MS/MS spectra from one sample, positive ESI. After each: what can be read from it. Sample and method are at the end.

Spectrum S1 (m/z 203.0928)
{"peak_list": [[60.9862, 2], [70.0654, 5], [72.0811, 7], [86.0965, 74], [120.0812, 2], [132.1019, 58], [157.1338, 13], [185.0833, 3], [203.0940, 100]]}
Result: Composition C10H11N4O+; not identified further. A better scan would help confirm this. Some main peaks are unassigned, so the spectrum may be mixed. Elutes at 0.6 min.

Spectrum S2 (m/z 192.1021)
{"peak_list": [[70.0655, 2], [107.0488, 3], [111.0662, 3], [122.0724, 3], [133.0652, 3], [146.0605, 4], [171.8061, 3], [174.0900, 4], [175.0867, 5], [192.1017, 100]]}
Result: Composition C11H14NO2+; not identified further. Elutes at 0.5 min.
Peaks:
- m/z 70.0655 C4H8N+
- m/z 107.0488 C7H7O+ (loss of C4H7NO)
- m/z 122.0724 C8H10O+•
- m/z 133.0652 C9H9O+ (loss of C2H5NO)
- m/z 146.0605 C9H8NO+ (loss of C2H6O)
- m/z 192.1017 C11H14NO2+ precursor

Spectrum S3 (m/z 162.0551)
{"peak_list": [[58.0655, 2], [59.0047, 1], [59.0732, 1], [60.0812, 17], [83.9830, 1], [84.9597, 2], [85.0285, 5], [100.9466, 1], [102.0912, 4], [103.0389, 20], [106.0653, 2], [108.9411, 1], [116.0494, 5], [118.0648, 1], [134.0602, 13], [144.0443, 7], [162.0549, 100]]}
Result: Tentative composition C9H8NO2+. Elutes at 0.5 min.

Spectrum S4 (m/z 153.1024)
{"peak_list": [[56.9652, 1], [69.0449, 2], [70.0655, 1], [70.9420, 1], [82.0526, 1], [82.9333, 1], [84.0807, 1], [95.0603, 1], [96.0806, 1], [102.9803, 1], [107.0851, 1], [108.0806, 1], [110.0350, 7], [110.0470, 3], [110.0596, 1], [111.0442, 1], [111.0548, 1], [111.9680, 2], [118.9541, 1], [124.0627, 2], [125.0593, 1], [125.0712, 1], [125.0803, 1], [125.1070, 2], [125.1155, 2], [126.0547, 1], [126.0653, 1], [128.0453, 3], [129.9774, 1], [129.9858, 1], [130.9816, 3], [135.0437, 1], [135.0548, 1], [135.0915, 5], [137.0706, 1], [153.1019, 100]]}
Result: Tentative composition C8H13N2O+. Elutes at 0.5 min.

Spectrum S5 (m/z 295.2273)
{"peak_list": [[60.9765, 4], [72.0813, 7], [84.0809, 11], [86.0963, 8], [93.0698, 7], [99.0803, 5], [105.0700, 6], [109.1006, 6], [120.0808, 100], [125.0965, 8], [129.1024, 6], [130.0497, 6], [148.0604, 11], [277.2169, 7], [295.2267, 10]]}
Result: Small ions: 125.0965 C8H13O+, 109.1006 C8H13+, 105.0700 C8H9+, 99.0803 C6H11O+, 93.0698 C7H9+, 86.0963 C5H12N+, 84.0809 C5H10N+, 72.0813 C4H10N+. No confident formula. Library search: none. Elutes at 0.6 min.

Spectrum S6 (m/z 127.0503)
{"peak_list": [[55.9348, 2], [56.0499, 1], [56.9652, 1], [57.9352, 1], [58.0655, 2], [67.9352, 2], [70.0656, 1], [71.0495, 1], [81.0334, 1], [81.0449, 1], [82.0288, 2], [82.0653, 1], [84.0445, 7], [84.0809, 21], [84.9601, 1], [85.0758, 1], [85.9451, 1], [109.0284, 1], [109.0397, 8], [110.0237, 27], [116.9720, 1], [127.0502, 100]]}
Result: [M+H]+ of C5H6N2O2, probably Thymine, Cc1cnc(O)nc1O. Likely class: Diazines. Elutes at 0.5 min.
Peaks:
- m/z 56.0499 C3H6N+ (loss of C2HNO2)
- m/z 82.0288 C4H4NO+ (loss of CH3NO)
- m/z 84.0445 C4H6NO+ (loss of HNCO)
- m/z 109.0397 C5H5N2O+ (loss of H2O)
- m/z 110.0237 C5H4NO2+ (loss of NH3)
- m/z 127.0502 C5H7N2O2+ precursor
Structure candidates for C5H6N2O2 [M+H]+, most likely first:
- 0.76 Thymine, Cc1cnc(O)nc1O
- 0.12 5-methyl-1,2-dihydropyridazine-3,4-dione, Cc1c[nH][nH]c(=O)c1=O
- 0.12 none of these

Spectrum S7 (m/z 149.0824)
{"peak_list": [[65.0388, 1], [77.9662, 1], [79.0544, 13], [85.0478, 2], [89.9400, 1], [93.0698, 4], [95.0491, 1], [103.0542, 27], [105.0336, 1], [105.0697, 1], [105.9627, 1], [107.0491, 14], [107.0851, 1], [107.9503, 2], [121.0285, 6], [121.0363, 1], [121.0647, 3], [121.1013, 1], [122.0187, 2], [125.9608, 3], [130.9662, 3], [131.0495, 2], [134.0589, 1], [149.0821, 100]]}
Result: Small ions: 121.0647 C8H9O+, 107.0491 C7H7O+, 103.0542 C8H7+, 93.0698 C7H9+, 79.0544 C6H7+. No confident formula. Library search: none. Elutes at 0.5 min.

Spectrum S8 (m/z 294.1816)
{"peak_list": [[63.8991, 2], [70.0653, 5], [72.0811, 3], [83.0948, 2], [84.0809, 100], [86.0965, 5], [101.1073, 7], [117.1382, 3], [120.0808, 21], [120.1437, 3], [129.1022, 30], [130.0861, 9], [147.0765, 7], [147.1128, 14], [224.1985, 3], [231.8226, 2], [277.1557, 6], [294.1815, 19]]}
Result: Tentatively Lysylphenylalanine, NCCCCC(N)C(=O)NC(Cc1ccccc1)C(=O)O or a related isomer (C15H23N3O3, [M+H]+). Likely class: Carboxylic acids and derivatives. Elutes at 0.5 min.
Peaks:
- m/z 70.0653 C4H8N+
- m/z 84.0809 C5H10N+
- m/z 86.0965 C5H12N+
- m/z 101.1073 C5H13N2+
- m/z 120.0808 C8H10N+
- m/z 129.1022 C6H13N2O+
- m/z 130.0861 C6H12NO2+
- m/z 147.0765 C5H11N2O3+
- m/z 147.1128 C6H15N2O2+
- m/z 294.1815 C15H24N3O3+ precursor
Structure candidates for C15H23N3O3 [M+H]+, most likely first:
- 0.37 Lysylphenylalanine, NCCCCC(N)C(=O)NC(Cc1ccccc1)C(=O)O
- 0.06 phenylalanyllysine, NCCCCC(NC(=O)C(N)Cc1ccccc1)C(=O)O
- 0.57 none of these

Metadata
Source given for the study: environmental samples
Instrument: Q Exactive
Method: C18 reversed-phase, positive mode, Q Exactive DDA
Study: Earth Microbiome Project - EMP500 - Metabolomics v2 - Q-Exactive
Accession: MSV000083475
